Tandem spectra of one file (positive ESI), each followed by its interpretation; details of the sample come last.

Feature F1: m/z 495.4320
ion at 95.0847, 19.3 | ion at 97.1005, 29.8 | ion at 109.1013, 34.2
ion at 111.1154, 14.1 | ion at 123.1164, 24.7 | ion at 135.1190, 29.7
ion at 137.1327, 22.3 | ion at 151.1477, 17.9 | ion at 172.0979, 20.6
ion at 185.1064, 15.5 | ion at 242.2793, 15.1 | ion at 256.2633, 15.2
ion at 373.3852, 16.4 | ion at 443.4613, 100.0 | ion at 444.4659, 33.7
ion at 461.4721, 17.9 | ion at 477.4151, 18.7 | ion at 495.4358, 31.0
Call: Low-mass fragments fit 151.1477 C11H19+, 137.1327 C10H17+, 123.1164 C9H15+, 109.1013 C8H13+, 97.1005 C7H13+. Elutes at 10.7 min.

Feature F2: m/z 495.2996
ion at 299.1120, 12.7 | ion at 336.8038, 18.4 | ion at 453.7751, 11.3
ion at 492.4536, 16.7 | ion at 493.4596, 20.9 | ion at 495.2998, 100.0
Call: Best ion formula, uncertain: C33H39N2O2+. A better scan would help confirm this. Elutes at 10.0 min.

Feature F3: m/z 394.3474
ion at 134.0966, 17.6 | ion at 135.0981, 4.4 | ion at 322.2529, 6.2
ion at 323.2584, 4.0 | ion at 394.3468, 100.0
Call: Likely DODPA, CC(C)(C)CC(C)(C)c1ccc(Nc2ccc(C(C)(C)CC(C)(C)C)cc2)cc1 (C28H43N, [M+H]+). Elutes at 11.0 min.
Possible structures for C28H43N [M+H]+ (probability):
  DODPA, CC(C)(C)CC(C)(C)c1ccc(Nc2ccc(C(C)(C)CC(C)(C)C)cc2)cc1 (71%)
  CCCCCC(C)(C)c1ccc(Nc2ccc(C(C)(C)CCCCC)cc2)cc1 (12%)
  CCC(C)(C)C(C)(C)c1ccc(Nc2ccc(C(C)(C)C(C)(C)CC)cc2)cc1 (4%)
  something else (13%)
Peak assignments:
  394.3468 C28H44N+ precursor
  322.2529 C23H32N+ loss of C5H12
  134.0966 C9H12N+

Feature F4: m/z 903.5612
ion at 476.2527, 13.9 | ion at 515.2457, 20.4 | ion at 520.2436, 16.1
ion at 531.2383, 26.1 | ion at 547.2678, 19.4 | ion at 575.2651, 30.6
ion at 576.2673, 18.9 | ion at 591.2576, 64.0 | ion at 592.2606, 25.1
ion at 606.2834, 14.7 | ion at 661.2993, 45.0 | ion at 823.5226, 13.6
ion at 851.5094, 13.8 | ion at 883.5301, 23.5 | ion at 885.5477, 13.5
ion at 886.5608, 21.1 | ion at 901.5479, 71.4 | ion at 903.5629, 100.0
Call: Best ion formula, uncertain: C55H75N4O7+. A better scan would help confirm this. Elutes at 11.7 min.
Peak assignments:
  903.5629 C55H75N4O7+ precursor
  886.5608 C55H74N4O6+•
  885.5477 C55H73N4O6+ loss of H2O
  851.5094 C54H67N4O5+ loss of CH8O2
  823.5226 C51H71N2O7+ loss of C4H4N2
  661.2993 C39H41N4O6+
  606.2834 C38H40NO6+
  591.2576 C35H35N4O5+
  576.2673 C32H38N3O7+
  575.2651 C35H35N4O4+
  520.2436 C29H34N3O6+
  476.2527 C28H34N3O4+

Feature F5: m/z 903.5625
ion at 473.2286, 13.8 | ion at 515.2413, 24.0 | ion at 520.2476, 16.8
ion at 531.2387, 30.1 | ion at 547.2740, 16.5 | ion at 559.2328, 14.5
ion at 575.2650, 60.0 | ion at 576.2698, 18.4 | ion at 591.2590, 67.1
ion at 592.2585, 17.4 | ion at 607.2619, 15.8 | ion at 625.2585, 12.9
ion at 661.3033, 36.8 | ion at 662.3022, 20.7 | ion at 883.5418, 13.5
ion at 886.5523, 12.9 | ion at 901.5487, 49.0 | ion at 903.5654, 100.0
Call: Best ion formula, uncertain: C55H75N4O7+. A better scan would help confirm this. Elutes at 11.7 min.
Peak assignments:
  903.5654 C55H75N4O7+ precursor
  662.3022 C40H42N2O7+•
  661.3033 C39H41N4O6+
  592.2585 C36H36N2O6+•
  591.2590 C35H35N4O5+
  575.2650 C35H35N4O4+
  559.2328 C34H31N4O4+
  547.2740 C34H35N4O3+

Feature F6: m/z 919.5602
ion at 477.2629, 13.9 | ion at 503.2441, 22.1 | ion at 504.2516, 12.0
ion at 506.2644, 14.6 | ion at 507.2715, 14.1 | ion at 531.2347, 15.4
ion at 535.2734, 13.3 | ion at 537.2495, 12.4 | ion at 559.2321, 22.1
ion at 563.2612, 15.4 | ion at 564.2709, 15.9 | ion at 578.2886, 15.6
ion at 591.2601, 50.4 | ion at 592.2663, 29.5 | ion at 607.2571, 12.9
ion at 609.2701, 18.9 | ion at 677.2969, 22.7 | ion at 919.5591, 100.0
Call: Best ion formula, uncertain: C55H75N4O8+. Elutes at 12.0 min.
Peak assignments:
  919.5591 C55H75N4O8+ precursor
  677.2969 C39H41N4O7+
  609.2701 C35H37N4O6+
  607.2571 C35H35N4O6+
  591.2601 C35H35N4O5+
  563.2612 C33H39O8+
  531.2347 C32H35O7+
  506.2644 C29H36N3O5+

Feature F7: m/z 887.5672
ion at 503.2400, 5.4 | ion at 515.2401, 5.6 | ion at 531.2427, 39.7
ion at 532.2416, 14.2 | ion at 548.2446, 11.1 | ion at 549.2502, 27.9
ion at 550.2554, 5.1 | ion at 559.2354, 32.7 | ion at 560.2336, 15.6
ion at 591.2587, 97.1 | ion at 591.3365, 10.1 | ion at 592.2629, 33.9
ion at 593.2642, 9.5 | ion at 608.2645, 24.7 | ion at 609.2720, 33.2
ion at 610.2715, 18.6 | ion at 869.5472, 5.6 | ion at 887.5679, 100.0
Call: Best ion formula, uncertain: C55H75N4O6+. Likely class: Tetrapyrroles and derivatives. A better scan would help confirm this. Elutes at 11.0 min.
Possible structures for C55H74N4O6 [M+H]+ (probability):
  Bacteriochlorophyll B, CC=C1c2cc3[nH]c4c(c3C)C(=O)C(C(=O)OC)c4c3nc(cc4[nH]c(cc(n2)C1C)c(C(C)=O)c4C)C(C)C3CCC(=O)OCC=C(C)CCCC(C)CCCC(C)CCCC(C)C (15%)
  something else (85%)
Peak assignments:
  887.5679 C55H75N4O6+ precursor
  609.2720 C35H37N4O6+
  608.2645 C35H36N4O6+•
  591.3365 C37H43N4O3+
  591.2587 C35H35N4O5+
  560.2336 C35H32N2O5+•
  559.2354 C34H31N4O4+
  549.2502 C33H33N4O4+
  548.2446 C35H34NO5+
  532.2416 C30H34N3O6+
  531.2427 C33H31N4O3+
  515.2401 C32H35O6+
  503.2400 C31H35O6+

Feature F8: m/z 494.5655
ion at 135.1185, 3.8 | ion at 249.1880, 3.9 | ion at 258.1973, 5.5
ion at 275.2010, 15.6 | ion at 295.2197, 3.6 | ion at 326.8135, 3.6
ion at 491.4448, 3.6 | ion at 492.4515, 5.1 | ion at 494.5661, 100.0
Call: Best ion formula, uncertain: C34H72N+. A better scan would help confirm this. Elutes at 10.4 min.

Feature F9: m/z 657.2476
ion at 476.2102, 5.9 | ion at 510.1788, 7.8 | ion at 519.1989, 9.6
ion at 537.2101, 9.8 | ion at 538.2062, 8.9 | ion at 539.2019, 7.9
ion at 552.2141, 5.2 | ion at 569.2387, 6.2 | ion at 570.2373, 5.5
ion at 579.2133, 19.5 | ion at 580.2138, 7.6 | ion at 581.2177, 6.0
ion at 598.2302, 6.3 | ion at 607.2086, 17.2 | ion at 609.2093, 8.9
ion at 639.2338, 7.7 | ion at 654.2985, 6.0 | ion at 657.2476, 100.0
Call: Neutral losses: H2O to 639.2338. Elutes at 10.2 min.

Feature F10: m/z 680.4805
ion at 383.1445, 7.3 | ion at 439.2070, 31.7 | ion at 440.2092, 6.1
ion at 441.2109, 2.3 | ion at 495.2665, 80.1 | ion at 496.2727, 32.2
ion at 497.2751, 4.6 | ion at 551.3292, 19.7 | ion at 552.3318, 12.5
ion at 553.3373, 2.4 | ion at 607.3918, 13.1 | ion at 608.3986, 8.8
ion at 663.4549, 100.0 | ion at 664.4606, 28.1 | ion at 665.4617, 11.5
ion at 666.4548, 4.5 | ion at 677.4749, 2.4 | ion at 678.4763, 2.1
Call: Likely Tris(2,4-di-tert-butylphenyl)phosphate, CC(C)(C)c1ccc(OP(=O)(Oc2ccc(C(C)(C)C)cc2C(C)(C)C)Oc2ccc(C(C)(C)C)cc2C(C)(C)C)c(C(C)(C)C)c1 (C42H63O4P, [M+NH4]+). Elutes at 11.2 min.
Possible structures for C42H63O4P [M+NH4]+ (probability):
  Tris(2,4-di-tert-butylphenyl)phosphate, CC(C)(C)c1ccc(OP(=O)(Oc2ccc(C(C)(C)C)cc2C(C)(C)C)Oc2ccc(C(C)(C)C)cc2C(C)(C)C)c(C(C)(C)C)c1 (84%)
  something else (16%)
Peak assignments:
  663.4549 C42H64O4P+ loss of NH3
  607.3918 C38H56O4P+ loss of C4H11N
  551.3292 C34H48O4P+
  495.2665 C30H40O4P+

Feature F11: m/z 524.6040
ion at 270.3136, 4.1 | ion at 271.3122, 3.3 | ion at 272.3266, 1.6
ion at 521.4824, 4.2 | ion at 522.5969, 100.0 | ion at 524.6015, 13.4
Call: Reads as inorganic or metal-containing ion. Elutes at 10.8 min.

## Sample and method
Species: Cyanobacteria
Instrument: maXis
Data set: Cyanobacteria Plate 32 33 34
MassIVE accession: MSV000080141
